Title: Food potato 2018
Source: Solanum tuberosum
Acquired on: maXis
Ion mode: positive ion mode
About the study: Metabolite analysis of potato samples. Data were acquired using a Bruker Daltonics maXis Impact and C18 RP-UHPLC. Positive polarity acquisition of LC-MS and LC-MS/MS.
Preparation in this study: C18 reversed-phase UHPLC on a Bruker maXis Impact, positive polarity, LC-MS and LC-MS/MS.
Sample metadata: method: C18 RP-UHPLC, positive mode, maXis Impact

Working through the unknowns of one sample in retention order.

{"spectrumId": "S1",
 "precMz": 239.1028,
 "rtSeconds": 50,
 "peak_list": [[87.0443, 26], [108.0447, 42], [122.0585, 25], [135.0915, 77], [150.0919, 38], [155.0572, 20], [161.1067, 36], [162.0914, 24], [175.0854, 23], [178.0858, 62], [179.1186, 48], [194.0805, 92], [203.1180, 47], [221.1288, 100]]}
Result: Likely formula C11H14N2O4 ([M+H]+, ion C11H15N2O4+).
Peak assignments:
  194.0805: C10H12NO3+ (CH3NO lost)
  178.0858: C10H12NO2+ (CH3NO2 lost)
  175.0854: C10H11N2O+ (CH2O2 + H2O lost)
  162.0914: C10H12NO+ (CH3NO3 lost)
  161.1067: C10H13N2+ (CH2O4 lost)
  155.0572: C7H9NO3+•
  150.0919: C9H12NO+ (C2H3NO3 lost)
  135.0915: C8H11N2+
  108.0447: C6H6NO+
  87.0443: C4H7O2+

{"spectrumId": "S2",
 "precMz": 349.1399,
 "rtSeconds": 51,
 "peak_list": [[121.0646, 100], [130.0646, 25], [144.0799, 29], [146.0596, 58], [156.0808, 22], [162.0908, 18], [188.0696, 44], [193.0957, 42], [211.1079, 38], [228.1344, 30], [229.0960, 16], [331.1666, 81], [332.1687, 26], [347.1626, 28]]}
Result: Likely formula C17H20N2O6 ([M+H]+, ion C17H21N2O6+). Likely class: Carboxylic acids and derivatives.
Peak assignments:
  229.0960: C13H13N2O2+
  211.1079: C10H15N2O3+
  193.0957: C10H13N2O2+
  188.0696: C11H10NO2+
  162.0908: C10H12NO+
  156.0808: C11H10N+
  146.0596: C9H8NO+
  144.0799: C10H10N+
  130.0646: C9H8N+
  121.0646: C8H9O+
Chance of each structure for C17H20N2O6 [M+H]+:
  O=C(O)CCCC(NC(Cc1c[nH]c2ccccc12)C(=O)O)C(=O)O: 26%
  CC(=O)OC(C)C(NC(Cc1c[nH]c2ccccc12)C(=O)O)C(=O)O: 6%
  CC(O)(CC(=O)O)CC(=O)NC(Cc1c[nH]c2ccccc12)C(=O)O: 5%
  none of these: 63%

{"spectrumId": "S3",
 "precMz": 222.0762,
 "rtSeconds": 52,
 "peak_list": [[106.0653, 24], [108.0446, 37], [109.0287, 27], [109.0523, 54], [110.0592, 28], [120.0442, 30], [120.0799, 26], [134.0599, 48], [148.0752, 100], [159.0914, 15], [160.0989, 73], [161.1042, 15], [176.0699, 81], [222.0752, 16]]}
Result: Likely formula C11H11NO4 ([M+H]+, ion C11H12NO4+).
Peak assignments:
  222.0752: precursor
  176.0699: C10H10NO2+ (CH2O2 lost)
  148.0752: C9H10NO+ (C2H2O3 lost)
  134.0599: C8H8NO+ (C3H4O3 lost)
  120.0799: C8H10N+
  120.0442: C7H6NO+
  110.0592: C6H8NO+
  109.0523: C6H7NO+•
  109.0287: C6H5O2+
  108.0446: C6H6NO+
  106.0653: C7H8N+
Chance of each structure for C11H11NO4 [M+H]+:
  1-(4-hydroxyphenyl)-5-oxopyrrolidine-2-carboxylic acid, O=C(O)C1CCC(=O)N1c1ccc(O)cc1: 37%
  none of these: 63%

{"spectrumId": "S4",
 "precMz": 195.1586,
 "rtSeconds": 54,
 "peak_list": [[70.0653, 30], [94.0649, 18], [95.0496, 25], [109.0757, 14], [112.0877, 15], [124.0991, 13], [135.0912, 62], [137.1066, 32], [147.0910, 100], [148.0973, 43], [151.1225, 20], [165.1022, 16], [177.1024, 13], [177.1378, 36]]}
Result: By mass alone: 151.1225 C9H15N2+, 137.1066 C8H13N2+, 135.0912 C8H11N2+, 109.0757 C6H9N2+, 94.0649 C6H8N+, 70.0653 C4H8N+. Often a marker: 70.0653 (proline immonium); isomers are possible. No formula scored well. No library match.

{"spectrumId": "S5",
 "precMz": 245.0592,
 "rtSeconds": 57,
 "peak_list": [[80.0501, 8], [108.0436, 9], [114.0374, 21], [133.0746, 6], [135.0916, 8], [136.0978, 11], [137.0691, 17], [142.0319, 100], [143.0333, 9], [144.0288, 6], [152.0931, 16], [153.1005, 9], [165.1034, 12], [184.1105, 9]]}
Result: Likely formula C9H12N2O4S ([M+H]+, ion C9H13N2O4S+). A better scan would help confirm this.
Peak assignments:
  144.0288: C5H6NO4+
  142.0319: C6H8NOS+
  135.0916: C8H11N2+
  114.0374: C5H8NS+
  108.0436: C6H6NO+
  80.0501: C5H6N+

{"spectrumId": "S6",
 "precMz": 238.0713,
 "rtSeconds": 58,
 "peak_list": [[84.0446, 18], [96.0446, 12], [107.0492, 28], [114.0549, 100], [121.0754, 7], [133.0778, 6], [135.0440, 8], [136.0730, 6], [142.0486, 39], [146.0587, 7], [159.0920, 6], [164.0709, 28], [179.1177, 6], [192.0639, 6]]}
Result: [M+H]+ of C11H11NO5, probably O=C(CN1C(=O)CCC1C(=O)O)c1ccco1. Likely class: Carboxylic acids and derivatives.
Peak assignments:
  164.0709: C9H10NO2+ (C2H2O3 lost)
  135.0440: C8H7O2+
  114.0549: C5H8NO2+
  107.0492: C7H7O+
  96.0446: C5H6NO+
  84.0446: C4H6NO+
Chance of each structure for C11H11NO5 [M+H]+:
  O=C(CN1C(=O)CCC1C(=O)O)c1ccco1: 72%
  none of these: 28%

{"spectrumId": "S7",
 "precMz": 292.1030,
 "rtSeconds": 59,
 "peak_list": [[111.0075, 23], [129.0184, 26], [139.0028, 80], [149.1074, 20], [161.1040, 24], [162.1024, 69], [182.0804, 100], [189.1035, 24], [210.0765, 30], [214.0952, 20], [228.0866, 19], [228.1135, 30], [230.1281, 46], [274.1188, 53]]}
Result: Ion formula C11H18NO8+; adduct and structure open. A better scan would help confirm this. Much of the strong signal is not assigned to this ion.

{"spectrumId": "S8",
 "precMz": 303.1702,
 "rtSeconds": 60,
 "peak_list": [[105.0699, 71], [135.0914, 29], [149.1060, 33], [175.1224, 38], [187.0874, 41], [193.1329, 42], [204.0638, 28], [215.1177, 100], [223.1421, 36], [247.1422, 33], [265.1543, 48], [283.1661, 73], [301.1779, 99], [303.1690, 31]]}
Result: By mass alone: 135.0914 C8H11N2+, 105.0699 C8H9+. No formula scored well. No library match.

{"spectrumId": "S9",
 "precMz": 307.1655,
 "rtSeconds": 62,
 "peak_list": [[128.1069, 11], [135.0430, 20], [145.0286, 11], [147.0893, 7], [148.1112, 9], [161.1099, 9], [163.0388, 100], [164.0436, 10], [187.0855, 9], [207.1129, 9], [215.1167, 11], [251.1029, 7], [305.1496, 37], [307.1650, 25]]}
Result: Likely formula C16H22N2O4 ([M+H]+, ion C16H23N2O4+).
Peak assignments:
  307.1650: precursor
  251.1029: C12H15N2O4+ (C4H8 lost)
  215.1167: C13H15N2O+ (C3H8O3 lost)
  207.1129: C11H15N2O2+
  187.0855: C11H11N2O+
  163.0388: C9H7O3+
  148.1112: C10H14N+
  145.0286: C9H5O2+
  135.0430: C8H7O2+
  128.1069: C7H14NO+

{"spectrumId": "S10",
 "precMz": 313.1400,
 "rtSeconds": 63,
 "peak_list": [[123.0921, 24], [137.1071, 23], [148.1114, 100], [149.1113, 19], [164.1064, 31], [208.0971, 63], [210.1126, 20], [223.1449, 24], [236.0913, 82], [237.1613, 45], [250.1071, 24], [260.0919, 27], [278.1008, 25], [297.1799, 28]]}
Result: Likely formula C14H20N2O6 ([M+H]+, ion C14H21N2O6+). A better scan would help confirm this.
Peak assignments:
  278.1008: C14H16NO5+ (H2O + NH3 lost)
  260.0919: C14H14NO4+ (2 H2O + NH3 lost)
  250.1071: C13H16NO4+ (CH5NO2 lost)
  236.0913: C12H14NO4+ (C2H7NO2 lost)
  223.1449: C12H19N2O2+ (C2H2O4 lost)
  210.1126: C11H16NO3+
  208.0971: C11H14NO3+
  164.1064: C10H14NO+
  148.1114: C10H14N+
  137.1071: C8H13N2+
  123.0921: C7H11N2+

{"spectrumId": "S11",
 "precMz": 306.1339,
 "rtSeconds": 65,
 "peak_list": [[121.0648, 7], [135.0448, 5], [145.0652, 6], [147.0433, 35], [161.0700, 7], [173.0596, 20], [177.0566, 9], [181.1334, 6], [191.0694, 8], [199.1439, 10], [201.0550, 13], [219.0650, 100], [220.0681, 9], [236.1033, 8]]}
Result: Tentative composition C16H20NO5+.
Peak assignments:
  219.0650: C12H11O4+ (C4H9NO lost)
  201.0550: C12H9O3+
  191.0694: C11H11O3+
  173.0596: C11H9O2+
  147.0433: C9H7O2+
  145.0652: C10H9O+
  135.0448: C8H7O2+
  121.0648: C8H9O+

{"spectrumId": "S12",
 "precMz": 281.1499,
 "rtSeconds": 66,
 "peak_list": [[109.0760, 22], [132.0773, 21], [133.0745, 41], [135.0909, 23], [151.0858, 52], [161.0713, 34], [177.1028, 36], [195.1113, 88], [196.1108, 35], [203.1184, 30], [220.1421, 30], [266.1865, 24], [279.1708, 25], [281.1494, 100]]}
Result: Precursor loses C6H10O4 to 135.0909. By mass alone: 135.0909 C8H11N2+, 109.0760 C6H9N2+. No formula scored well. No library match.

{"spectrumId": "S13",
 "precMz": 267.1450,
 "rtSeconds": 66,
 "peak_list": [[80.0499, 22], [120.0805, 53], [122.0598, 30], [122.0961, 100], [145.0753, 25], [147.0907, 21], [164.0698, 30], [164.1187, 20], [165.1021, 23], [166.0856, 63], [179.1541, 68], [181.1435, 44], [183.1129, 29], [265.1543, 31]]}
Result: Likely formula C12H18N4O3 ([M+H]+, ion C12H19N4O3+).
Peak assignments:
  183.1129: C9H15N2O2+ (C3H4N2O lost)
  181.1435: C9H17N4+ (C3H2O3 lost)
  179.1541: C11H19N2+ (CN2O3 lost)
  166.0856: C9H12NO2+
  165.1021: C9H13N2O+
  164.1187: C9H14N3+
  164.0698: C9H10NO2+
  147.0907: C9H11N2+
  145.0753: C9H9N2+
  122.0961: C8H12N+
  122.0598: C7H8NO+
  120.0805: C8H10N+
  80.0499: C5H6N+

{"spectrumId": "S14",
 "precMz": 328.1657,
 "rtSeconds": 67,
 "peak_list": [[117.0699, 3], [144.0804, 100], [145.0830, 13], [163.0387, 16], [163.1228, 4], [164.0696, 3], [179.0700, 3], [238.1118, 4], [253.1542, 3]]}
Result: Likely formula C18H21N3O3 ([M+H]+, ion C18H22N3O3+).
Peak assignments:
  163.1228: C10H15N2+
  163.0387: C9H7O3+
  144.0804: C10H10N+

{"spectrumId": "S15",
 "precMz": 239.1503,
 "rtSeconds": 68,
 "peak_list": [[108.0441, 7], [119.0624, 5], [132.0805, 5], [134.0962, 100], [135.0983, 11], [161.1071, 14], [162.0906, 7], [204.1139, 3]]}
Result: Tentative composition C11H19N4O2+. This spectrum alone may not be enough to confirm it.
Peak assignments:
  162.0906: C10H12NO+ (CH7N3O lost)
  161.1071: C10H13N2+ (CH6N2O2 lost)
  134.0962: C9H12N+
  132.0805: C9H10N+
  108.0441: C6H6NO+
